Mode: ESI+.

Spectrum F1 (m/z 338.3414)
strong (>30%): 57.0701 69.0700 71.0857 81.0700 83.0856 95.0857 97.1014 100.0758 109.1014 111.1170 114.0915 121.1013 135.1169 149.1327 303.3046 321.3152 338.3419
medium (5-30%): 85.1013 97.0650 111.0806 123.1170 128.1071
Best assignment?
C22H44NO+; most likely C22H43NO as [M+H]+. No structure assigned. Class: Fatty Acyls. It comes off at 24.6 min.
Fragment ions: m/z 57.0701 C4H9+ | m/z 69.0700 C5H9+ | m/z 71.0857 C5H11+ | m/z 81.0700 C6H9+ | m/z 83.0856 C6H11+ | m/z 85.1013 C6H13+ | m/z 95.0857 C7H11+ | m/z 97.0650 C6H9O+ | m/z 97.1014 C7H13+ | m/z 100.0758 C5H10NO+ | m/z 109.1014 C8H13+ | m/z 111.0806 C7H11O+ | m/z 111.1170 C8H15+ | m/z 114.0915 C6H12NO+ | m/z 121.1013 C9H13+ | m/z 123.1170 C9H15+ | m/z 128.1071 C7H14NO+ | m/z 135.1169 C10H15+ | m/z 149.1327 C11H17+ | m/z 303.3046 C22H39+ | m/z 321.3152 C22H41O+ | m/z 338.3419 C22H44NO+ precursor

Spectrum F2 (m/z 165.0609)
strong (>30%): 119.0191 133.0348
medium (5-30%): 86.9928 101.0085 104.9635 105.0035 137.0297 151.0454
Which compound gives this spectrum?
Reads as magnesium adduct ion (MgC4H13O5+). It comes off at 24.7 min.

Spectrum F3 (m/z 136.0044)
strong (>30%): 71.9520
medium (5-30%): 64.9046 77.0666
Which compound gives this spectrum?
Reads as inorganic or metal-containing ion. A better scan would help confirm this. It comes off at 24.6 min.

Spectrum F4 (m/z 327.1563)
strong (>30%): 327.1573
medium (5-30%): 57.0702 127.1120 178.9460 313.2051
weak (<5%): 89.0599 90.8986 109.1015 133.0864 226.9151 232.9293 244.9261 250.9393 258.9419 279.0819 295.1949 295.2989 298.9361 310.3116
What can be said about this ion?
Small ions: 133.0864 C6H13O3+, 127.1120 C8H15O+, 109.1015 C8H13+, 89.0599 C4H9O2+, 57.0702 C4H9+. No formula scored well. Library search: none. It comes off at 24.6 min.

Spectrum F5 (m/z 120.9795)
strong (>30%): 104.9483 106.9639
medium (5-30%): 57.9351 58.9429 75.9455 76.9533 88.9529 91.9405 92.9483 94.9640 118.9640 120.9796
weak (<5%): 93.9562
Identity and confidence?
Reads as inorganic or metal-containing ion. It comes off at 24.7 min.

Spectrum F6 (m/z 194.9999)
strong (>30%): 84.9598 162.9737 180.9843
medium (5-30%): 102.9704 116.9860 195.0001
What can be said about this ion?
Reads as inorganic or metal-containing ion. It comes off at 24.6 min.

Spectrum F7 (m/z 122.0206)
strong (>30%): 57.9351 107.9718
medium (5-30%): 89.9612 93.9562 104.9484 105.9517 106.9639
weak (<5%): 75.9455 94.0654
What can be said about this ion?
Reads as inorganic or metal-containing ion. It comes off at 24.7 min.

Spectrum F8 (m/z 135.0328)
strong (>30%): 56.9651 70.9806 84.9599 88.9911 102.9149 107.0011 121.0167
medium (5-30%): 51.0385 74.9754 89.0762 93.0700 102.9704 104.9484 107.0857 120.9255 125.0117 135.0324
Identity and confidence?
Reads as calcium adduct ion (CaC3H11O3+). A better scan would help confirm this. It comes off at 24.6 min.

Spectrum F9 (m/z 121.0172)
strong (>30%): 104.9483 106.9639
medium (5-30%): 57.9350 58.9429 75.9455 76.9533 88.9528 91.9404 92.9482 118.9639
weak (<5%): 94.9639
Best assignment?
Reads as inorganic or metal-containing ion. It comes off at 24.7 min.

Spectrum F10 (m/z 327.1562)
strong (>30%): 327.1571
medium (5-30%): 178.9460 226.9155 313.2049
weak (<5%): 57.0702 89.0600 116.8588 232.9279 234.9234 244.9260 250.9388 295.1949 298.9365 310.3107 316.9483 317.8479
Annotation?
Small ions: 89.0600 C4H9O2+, 57.0702 C4H9+. No formula scored well. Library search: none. It comes off at 24.8 min.

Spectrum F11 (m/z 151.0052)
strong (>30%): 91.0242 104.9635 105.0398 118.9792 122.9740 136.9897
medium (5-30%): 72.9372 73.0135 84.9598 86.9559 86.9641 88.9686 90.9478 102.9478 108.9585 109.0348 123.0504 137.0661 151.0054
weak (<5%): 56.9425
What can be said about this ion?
Reads as iron adduct ion (FeC3H11O3+). It comes off at 24.6 min.

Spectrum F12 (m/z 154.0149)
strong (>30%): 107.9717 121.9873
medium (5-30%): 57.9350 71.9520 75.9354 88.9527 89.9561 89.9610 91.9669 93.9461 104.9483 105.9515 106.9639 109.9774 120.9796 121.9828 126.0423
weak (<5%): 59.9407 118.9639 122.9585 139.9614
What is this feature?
Reads as inorganic or metal-containing ion. It comes off at 24.6 min.

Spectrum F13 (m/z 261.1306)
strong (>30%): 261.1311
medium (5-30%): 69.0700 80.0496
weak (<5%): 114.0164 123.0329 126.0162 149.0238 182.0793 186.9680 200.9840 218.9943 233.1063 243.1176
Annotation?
Small ions: 80.0496 C5H6N+, 69.0700 C5H9+. No formula scored well. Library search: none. It comes off at 24.7 min.

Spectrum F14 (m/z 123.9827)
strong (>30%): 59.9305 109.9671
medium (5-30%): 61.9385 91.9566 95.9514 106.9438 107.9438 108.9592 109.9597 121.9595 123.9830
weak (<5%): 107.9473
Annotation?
Reads as inorganic or metal-containing ion. It comes off at 24.7 min.

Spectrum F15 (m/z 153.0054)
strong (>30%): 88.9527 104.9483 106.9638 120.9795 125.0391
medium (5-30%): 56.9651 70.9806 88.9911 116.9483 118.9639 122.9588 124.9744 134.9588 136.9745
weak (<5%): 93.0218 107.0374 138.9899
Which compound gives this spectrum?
Reads as inorganic or metal-containing ion. It comes off at 24.8 min.

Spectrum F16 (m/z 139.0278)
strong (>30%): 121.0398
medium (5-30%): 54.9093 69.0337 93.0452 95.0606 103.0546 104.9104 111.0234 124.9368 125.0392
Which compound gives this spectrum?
Small ions: 69.0337 C4H5O+. No formula scored well. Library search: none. It comes off at 24.6 min.

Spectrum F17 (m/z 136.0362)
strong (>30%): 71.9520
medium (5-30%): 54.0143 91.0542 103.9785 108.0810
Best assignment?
No formula scored well. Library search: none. It comes off at 24.7 min.

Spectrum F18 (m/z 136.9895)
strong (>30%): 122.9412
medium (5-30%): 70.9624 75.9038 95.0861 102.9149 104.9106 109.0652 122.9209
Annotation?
Reads as inorganic or metal-containing ion. It comes off at 24.7 min.

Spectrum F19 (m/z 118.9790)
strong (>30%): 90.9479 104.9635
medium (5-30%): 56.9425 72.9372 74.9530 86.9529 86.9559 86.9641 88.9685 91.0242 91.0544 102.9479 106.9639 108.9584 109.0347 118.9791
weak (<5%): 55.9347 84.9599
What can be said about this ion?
Reads as iron adduct ion (FeC2H7O2+). It comes off at 24.8 min.

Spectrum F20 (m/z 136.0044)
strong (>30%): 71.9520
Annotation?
Reads as inorganic or metal-containing ion. A better scan would help confirm this. It comes off at 24.8 min.

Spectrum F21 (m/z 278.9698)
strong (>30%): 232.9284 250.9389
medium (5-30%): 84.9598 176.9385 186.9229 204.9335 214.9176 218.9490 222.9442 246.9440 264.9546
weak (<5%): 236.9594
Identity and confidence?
Reads as inorganic or metal-containing ion. It comes off at 24.7 min.

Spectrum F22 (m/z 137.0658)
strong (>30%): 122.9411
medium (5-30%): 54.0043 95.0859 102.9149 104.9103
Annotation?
Reads as inorganic or metal-containing ion. A better scan would help confirm this. It comes off at 24.7 min.

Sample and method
MS platform: Q Exactive HF
Extract: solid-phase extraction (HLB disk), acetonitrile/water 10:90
Setting: river, Luxembourg monitoring
Method: LC-HRMS Q Exactive HF, positive mode
Material: river surface water
Title: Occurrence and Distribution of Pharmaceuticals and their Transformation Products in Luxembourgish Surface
